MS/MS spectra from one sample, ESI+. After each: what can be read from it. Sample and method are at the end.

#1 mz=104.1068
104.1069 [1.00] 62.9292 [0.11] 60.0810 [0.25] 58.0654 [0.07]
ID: [M]+ of C5H14NO, probably Choline, C[N+](C)(C)CCO. Class: Organonitrogen compounds. Confidence 0.81. Retention 5.5 min.
Ranked candidates for C5H14NO [M]+: Choline, C[N+](C)(C)CCO (81%); something else (19%)
Annotated peaks: 58.0654 C3H8N+ dimethyliminium; 60.0810 C3H10N+ protonated trimethylamine; 104.1069 C5H14NO+ (precursor)

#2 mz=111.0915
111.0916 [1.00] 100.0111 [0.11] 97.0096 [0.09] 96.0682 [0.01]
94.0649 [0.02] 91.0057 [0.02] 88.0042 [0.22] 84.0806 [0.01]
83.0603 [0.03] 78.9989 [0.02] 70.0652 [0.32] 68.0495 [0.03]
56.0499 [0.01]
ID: Ion formula C6H11N2+; adduct and structure open. Retention 5.6 min.

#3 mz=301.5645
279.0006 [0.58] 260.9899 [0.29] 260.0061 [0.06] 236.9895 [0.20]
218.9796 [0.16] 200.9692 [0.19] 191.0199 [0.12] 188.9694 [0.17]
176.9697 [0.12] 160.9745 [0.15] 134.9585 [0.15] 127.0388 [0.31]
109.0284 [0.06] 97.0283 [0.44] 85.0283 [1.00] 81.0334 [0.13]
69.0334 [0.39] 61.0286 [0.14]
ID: By mass alone: 97.0283 C5H5O2+, 85.0283 C4H5O2+, 81.0334 C5H5O+, 69.0334 C4H5O+, 61.0286 C2H5O2+. Retention 5.6 min.

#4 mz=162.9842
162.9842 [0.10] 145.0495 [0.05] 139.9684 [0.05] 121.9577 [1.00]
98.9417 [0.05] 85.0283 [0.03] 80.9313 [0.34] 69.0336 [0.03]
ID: Reads as inorganic or metal-containing ion. Confidence 0.80. Retention 5.7 min.

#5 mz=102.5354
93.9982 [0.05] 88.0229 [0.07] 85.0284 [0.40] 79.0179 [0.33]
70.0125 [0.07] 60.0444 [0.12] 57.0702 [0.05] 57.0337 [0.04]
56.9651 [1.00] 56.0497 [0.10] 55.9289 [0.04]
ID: No confident match or formula. Retention 5.8 min.

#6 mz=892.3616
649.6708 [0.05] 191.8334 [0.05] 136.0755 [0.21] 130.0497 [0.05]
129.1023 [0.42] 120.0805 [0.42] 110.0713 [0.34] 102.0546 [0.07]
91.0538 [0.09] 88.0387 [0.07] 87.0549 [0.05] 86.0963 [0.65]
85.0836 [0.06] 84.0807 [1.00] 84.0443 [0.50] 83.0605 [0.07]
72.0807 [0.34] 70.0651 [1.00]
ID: By mass alone: 136.0755 C8H10NO+, 130.0497 C5H8NO3+, 129.1023 C6H13N2O+, 120.0805 C8H10N+, 110.0713 C5H8N3+, 102.0546 C4H8NO2+, 91.0538 C7H7+, 88.0387 C3H6NO2+, 87.0549 C3H7N2O+, 86.0963 C5H12N+, 84.0807 C5H10N+, 84.0443 C4H6NO+, 83.0605 C4H7N2+, 72.0807 C4H10N+, 70.0651 C4H8N+. Retention 5.9 min.

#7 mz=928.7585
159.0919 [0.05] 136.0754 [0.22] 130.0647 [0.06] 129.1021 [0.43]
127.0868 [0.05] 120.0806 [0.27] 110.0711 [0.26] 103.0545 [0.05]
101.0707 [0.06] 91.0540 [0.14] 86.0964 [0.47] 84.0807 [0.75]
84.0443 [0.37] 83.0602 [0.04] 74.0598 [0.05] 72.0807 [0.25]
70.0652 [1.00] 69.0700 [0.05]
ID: By mass alone: 136.0754 C8H10NO+, 130.0647 C9H8N+, 129.1021 C6H13N2O+, 127.0868 C6H11N2O+, 120.0806 C8H10N+, 110.0711 C5H8N3+, 101.0707 C4H9N2O+, 91.0540 C7H7+, 86.0964 C5H12N+, 84.0807 C5H10N+, 84.0443 C4H6NO+, 74.0598 C3H8NO+, 72.0807 C4H10N+, 70.0652 C4H8N+. Retention 5.9 min.

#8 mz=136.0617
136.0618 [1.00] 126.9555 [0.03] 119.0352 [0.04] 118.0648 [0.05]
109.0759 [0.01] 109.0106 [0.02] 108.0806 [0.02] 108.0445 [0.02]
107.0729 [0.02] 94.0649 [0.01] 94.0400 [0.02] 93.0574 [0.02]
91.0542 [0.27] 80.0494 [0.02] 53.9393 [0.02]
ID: Ion formula C5H6N5+; adduct and structure open. Retention 6.2 min.

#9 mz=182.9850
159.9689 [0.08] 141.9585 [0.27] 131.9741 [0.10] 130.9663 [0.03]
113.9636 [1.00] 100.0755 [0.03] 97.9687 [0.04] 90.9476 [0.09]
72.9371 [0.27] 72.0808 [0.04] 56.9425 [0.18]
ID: Reads as inorganic or metal-containing ion. Confidence 0.80. Retention 7.5 min.

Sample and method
Sample origin: Mus musculus
Instrument: Q Exactive
Material: stomach tissue
Method: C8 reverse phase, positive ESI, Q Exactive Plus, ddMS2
Dataset: Mice GIMap Stomach Positive
